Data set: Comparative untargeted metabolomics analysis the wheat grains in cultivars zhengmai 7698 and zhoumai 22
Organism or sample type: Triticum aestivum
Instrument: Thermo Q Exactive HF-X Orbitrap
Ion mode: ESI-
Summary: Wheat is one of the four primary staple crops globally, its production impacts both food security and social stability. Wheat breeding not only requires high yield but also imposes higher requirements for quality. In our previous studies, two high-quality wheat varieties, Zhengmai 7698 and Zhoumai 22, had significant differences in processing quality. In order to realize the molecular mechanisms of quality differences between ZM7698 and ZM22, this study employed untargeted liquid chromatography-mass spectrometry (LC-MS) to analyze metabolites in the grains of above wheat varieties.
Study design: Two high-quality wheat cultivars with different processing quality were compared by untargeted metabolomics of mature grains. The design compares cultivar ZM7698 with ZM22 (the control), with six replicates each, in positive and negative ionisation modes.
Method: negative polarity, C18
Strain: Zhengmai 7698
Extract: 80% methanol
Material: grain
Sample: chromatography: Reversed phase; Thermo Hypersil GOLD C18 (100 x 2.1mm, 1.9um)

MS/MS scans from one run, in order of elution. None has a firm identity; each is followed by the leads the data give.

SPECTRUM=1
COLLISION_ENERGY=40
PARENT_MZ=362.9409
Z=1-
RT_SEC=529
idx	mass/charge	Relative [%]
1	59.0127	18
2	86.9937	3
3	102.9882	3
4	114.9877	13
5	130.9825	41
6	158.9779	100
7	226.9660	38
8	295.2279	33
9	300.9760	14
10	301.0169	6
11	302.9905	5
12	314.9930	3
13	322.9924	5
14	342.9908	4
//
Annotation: Likely inorganic or metal-containing ion.

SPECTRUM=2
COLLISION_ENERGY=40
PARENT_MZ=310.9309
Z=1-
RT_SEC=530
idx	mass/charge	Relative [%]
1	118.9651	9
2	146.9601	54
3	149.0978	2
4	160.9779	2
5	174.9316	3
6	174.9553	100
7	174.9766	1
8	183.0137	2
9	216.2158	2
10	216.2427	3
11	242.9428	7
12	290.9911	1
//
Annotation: Likely inorganic or metal-containing ion.

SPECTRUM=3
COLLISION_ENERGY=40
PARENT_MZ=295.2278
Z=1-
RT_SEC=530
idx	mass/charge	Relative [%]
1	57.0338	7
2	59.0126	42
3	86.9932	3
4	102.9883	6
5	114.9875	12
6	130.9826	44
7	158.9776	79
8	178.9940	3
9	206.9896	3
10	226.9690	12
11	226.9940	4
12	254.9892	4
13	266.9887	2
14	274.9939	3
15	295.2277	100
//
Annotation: Tentative composition C18H31O3-. Some main peaks are unassigned, so the spectrum may be mixed.

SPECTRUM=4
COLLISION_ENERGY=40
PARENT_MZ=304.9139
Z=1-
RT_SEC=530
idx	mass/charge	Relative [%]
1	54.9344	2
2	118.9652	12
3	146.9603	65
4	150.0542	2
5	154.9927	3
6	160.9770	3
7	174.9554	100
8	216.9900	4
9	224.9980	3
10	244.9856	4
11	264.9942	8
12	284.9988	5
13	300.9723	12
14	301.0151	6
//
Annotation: Likely inorganic or metal-containing ion.

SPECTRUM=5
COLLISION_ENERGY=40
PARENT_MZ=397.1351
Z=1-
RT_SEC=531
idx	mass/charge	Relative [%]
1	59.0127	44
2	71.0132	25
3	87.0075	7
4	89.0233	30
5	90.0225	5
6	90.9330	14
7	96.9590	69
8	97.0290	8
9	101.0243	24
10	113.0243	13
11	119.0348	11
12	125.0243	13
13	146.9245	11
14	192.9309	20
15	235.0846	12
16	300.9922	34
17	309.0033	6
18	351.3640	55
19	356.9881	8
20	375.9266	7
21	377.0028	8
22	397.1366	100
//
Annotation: Unassigned. The spectrum may be mixed.

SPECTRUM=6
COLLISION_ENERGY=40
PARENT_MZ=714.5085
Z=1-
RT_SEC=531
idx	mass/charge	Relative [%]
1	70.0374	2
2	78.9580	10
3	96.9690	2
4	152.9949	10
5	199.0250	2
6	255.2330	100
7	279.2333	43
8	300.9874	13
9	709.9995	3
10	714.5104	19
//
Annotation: Composition C39H73NO8P-; not identified further. A better scan would help confirm this.

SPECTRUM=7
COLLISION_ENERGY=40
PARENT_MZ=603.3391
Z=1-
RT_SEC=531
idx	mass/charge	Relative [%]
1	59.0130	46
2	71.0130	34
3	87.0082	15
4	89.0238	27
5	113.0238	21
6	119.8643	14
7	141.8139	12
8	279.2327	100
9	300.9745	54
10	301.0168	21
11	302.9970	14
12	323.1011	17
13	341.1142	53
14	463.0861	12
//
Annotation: Tentative composition C30H51O12-. This ion alone may not settle the call.

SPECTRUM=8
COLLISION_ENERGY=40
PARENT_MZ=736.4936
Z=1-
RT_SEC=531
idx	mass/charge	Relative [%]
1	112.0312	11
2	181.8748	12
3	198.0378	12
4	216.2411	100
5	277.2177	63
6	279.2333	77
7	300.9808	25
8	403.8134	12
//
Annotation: Composition C41H71NO8P-; not identified further. A better scan would help confirm this.

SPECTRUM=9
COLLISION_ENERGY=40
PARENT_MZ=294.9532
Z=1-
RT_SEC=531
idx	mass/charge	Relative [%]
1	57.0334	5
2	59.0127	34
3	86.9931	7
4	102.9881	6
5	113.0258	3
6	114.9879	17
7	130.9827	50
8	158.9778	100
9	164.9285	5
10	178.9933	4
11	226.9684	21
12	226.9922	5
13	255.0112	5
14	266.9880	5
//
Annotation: Likely inorganic or metal-containing ion. The spectrum may be mixed.

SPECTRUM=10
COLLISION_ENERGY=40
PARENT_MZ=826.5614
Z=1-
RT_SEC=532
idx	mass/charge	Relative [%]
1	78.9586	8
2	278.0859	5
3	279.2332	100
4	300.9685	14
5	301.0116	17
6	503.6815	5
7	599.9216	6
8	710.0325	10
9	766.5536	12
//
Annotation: Tentative composition C45H81NO10P-.

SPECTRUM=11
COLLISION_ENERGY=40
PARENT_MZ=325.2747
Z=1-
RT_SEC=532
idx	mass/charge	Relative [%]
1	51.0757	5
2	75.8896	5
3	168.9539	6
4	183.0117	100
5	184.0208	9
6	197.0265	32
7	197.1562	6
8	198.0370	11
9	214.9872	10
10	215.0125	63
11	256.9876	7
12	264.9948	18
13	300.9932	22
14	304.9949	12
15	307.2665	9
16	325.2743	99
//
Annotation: Tentative composition C20H37O3-. The spectrum may be mixed.

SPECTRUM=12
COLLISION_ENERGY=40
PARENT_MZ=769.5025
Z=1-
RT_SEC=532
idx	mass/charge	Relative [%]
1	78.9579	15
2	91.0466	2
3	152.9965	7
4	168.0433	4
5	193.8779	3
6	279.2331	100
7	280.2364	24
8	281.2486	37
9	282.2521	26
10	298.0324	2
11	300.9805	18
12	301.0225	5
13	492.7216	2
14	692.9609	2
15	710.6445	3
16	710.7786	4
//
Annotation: Composition C42H74O10P-; not identified further. A better scan would help confirm this.

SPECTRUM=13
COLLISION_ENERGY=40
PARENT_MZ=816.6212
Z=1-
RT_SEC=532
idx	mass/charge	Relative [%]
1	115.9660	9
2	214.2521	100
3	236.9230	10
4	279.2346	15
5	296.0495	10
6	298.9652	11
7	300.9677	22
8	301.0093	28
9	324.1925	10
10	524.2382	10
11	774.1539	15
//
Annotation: Tentative composition C45H86NO11-. This ion alone may not settle the call.

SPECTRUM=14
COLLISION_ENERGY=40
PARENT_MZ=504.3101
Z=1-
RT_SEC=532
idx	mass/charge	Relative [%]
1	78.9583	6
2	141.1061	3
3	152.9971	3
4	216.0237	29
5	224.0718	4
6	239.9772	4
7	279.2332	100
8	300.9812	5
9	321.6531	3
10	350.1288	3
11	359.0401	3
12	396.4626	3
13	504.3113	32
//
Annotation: Composition C25H47NO7P-; not identified further. This ion alone may not settle the call.

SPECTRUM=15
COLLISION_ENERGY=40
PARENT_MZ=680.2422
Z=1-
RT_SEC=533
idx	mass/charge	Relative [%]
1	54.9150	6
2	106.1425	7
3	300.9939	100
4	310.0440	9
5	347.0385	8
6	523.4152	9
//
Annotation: No confident match or formula.
